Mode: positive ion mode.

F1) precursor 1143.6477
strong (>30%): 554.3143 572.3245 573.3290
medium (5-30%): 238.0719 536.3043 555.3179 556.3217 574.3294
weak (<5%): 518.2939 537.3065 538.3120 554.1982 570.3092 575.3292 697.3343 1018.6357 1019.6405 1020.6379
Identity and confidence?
Tentative composition C58H99N2O16S2+. Another ion of the same compound would help confirm this. Much of the strong signal is not assigned to this ion. Retention time: 4.1 min.

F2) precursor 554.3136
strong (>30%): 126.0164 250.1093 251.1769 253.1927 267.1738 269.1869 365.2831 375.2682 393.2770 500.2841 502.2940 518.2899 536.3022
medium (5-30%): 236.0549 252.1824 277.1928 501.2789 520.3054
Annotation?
Tentative composition C29H48NO7S+. Retention time: 4.1 min.
Peaks:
- 536.3022: C29H46NO6S+
- 518.2899: C29H44NO5S+
- 500.2841: C29H42NO4S+
- 393.2770: C27H37O2+
- 277.1928: C21H25+
- 267.1738: C19H23O+
- 251.1769: C19H23+
- 236.0549: C11H10NO5+

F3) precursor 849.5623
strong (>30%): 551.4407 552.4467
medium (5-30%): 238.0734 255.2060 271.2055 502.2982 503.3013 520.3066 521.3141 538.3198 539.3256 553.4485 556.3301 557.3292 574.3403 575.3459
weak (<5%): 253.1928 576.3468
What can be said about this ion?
Ion formula C48H81O12+; adduct and structure open. A better scan would help confirm this. Retention time: 4.3 min.
Peaks:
- 557.3292: C29H49O10+
- 551.4407: C37H59O3+
- 521.3141: C29H45O8+
- 271.2055: C19H27O+

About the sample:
Source given for the study: animalia
Instrument: maXis
Preparation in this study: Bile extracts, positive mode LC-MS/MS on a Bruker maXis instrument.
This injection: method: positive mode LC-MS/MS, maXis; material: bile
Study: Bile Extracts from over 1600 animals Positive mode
